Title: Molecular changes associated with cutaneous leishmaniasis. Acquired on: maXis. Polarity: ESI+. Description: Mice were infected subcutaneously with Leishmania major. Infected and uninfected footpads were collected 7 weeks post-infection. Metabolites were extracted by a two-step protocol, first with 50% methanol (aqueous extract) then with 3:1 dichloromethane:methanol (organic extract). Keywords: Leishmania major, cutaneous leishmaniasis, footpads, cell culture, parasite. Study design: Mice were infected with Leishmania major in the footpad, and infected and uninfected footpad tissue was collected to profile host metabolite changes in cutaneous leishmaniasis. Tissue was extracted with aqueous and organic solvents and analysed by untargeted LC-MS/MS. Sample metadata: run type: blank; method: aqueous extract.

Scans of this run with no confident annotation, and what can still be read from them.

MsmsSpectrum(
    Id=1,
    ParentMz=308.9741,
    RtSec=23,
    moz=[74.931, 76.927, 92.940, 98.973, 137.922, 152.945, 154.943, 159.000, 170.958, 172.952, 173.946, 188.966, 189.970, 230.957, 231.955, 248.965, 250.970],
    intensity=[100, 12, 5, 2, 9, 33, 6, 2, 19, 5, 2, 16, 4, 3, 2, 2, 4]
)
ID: Reads as inorganic or metal-containing ion. Confidence 0.80.

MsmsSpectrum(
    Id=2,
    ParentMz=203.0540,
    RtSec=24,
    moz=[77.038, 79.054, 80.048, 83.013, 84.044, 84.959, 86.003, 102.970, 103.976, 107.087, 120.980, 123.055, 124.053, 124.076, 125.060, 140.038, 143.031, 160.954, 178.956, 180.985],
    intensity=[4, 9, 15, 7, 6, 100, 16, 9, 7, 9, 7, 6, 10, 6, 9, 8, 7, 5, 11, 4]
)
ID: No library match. Formula: undetermined. Low-mass fragments fit 83.013 C4H3O2+.

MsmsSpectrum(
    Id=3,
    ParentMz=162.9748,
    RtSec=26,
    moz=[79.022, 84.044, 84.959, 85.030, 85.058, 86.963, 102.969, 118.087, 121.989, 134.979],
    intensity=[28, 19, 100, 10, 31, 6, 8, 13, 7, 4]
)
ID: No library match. Formula: undetermined.

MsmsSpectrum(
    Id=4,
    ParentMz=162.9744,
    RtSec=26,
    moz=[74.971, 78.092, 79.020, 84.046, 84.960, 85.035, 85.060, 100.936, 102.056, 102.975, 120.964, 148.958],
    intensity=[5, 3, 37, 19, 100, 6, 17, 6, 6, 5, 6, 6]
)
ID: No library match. Formula: undetermined.

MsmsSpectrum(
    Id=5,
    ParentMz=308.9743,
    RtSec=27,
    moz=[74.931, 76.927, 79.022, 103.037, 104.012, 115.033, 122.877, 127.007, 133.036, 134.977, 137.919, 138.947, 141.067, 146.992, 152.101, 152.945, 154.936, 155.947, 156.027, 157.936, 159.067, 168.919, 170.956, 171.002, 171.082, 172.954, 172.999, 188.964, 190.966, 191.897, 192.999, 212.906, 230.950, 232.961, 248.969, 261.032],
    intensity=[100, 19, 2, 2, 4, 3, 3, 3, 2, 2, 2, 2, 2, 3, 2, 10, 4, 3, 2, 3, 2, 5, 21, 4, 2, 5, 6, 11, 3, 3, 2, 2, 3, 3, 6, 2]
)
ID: Reads as inorganic or metal-containing ion. This scan alone may not settle the call. Confidence 0.76.

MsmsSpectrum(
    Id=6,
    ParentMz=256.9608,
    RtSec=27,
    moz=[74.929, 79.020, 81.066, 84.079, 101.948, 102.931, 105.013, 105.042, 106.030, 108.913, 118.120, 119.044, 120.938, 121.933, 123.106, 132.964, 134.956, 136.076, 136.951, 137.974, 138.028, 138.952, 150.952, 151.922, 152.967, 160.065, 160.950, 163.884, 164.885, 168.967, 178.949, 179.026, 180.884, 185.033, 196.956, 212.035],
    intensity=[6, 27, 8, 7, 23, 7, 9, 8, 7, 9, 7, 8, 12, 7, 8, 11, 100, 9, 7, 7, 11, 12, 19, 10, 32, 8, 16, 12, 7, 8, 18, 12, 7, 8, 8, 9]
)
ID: Reads as inorganic or metal-containing ion. This scan alone may not settle the call. Confidence 0.78.

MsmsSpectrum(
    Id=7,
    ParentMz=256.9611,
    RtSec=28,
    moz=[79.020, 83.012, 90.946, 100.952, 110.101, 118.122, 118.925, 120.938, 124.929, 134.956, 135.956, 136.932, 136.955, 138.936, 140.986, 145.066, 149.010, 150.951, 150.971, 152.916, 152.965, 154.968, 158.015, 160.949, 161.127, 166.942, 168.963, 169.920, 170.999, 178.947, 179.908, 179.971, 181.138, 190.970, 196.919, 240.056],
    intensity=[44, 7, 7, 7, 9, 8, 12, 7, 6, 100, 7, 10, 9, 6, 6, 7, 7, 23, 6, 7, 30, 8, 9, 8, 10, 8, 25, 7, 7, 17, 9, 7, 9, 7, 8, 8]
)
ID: Reads as inorganic or metal-containing ion. This scan alone may not settle the call. Confidence 0.78.

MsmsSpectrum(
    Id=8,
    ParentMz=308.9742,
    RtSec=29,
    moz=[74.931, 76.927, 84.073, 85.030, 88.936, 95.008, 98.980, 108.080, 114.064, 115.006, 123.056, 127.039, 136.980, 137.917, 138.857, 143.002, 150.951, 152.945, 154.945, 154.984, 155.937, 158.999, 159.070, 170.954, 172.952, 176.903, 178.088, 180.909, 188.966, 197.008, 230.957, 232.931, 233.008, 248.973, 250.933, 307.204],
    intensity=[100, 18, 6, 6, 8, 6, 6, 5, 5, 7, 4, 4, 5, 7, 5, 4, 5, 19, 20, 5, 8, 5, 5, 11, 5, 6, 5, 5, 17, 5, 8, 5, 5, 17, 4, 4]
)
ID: Reads as inorganic or metal-containing ion. This scan alone may not settle the call. Confidence 0.77.

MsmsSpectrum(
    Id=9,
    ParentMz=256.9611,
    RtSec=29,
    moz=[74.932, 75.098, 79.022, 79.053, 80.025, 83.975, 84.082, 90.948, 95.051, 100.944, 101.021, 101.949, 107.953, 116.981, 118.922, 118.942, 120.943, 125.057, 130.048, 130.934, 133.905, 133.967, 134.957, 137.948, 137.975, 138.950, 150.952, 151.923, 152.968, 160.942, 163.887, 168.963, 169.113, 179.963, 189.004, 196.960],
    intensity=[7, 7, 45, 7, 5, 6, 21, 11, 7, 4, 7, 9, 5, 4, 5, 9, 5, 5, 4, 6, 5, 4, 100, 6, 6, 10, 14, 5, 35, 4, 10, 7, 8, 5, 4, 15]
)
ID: Reads as inorganic or metal-containing ion. This scan alone may not settle the call. Confidence 0.77.

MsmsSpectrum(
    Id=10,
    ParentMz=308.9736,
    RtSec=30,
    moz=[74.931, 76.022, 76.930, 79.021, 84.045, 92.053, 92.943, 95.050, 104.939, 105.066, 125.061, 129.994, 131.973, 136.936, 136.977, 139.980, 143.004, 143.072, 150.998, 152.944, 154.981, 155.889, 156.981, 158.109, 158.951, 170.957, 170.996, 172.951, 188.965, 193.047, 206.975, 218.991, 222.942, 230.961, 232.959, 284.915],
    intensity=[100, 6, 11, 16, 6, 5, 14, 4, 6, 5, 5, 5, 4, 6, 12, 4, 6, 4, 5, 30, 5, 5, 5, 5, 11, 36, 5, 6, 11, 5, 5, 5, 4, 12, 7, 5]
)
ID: Reads as inorganic or metal-containing ion. This scan alone may not settle the call. Confidence 0.77.

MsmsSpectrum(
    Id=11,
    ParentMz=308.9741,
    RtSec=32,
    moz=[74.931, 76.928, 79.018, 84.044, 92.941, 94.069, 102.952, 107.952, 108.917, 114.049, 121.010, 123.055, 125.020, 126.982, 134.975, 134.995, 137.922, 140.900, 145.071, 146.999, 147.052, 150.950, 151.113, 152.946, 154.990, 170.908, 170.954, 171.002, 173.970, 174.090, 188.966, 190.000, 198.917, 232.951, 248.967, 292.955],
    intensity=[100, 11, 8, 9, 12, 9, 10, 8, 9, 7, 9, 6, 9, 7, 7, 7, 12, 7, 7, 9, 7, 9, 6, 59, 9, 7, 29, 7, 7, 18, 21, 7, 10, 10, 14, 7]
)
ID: Reads as inorganic or metal-containing ion. This scan alone may not settle the call. Confidence 0.76.

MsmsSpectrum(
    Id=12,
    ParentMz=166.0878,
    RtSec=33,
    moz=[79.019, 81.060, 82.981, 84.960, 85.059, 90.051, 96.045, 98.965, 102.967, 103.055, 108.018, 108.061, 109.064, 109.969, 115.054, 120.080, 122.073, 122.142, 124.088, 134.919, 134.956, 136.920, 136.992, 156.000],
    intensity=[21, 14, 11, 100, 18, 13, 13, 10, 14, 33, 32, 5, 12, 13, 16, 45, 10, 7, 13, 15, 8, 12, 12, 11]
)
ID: Ion formula C9H12NO2+; adduct and structure open. This scan alone may not settle the call. Some main peaks are unassigned, so the spectrum may be mixed.

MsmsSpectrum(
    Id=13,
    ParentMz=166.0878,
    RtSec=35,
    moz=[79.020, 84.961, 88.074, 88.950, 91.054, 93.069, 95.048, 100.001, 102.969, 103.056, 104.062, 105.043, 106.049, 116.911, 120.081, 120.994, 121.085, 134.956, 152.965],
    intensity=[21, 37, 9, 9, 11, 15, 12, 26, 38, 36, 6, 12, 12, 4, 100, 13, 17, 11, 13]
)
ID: Likely formula C9H11NO2 ([M+H]+, ion C9H12NO2+). Some main peaks are unassigned, so the spectrum may be mixed.

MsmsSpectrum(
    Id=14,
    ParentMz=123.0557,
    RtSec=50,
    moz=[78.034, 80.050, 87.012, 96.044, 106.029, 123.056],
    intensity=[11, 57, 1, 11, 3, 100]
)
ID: [M+H]+ of C6H6N2O, probably Nicotinamide, NC(=O)c1cccnc1. Confidence 0.90.
Possible structures for C6H6N2O [M+H]+ (probability): Nicotinamide, NC(=O)c1cccnc1: 0.90; not listed: 0.10
Peak formulas, by exact mass: 123.056 C6H7N2O+ precursor; 106.029 C6H4NO+; 96.044 C5H6NO+; 80.050 C5H6N+; 78.034 C5H4N+

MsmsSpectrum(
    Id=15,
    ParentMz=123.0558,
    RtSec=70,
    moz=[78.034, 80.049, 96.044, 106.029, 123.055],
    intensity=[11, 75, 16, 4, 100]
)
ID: [M+H]+ of C6H6N2O, probably Nicotinamide, NC(=O)c1cccnc1. Confidence 0.90.
Possible structures for C6H6N2O [M+H]+ (probability): Nicotinamide, NC(=O)c1cccnc1: 0.90; not listed: 0.10
Peak formulas, by exact mass: 123.055 C6H7N2O+ precursor; 106.029 C6H4NO+; 96.044 C5H6NO+; 80.049 C5H6N+; 78.034 C5H4N+
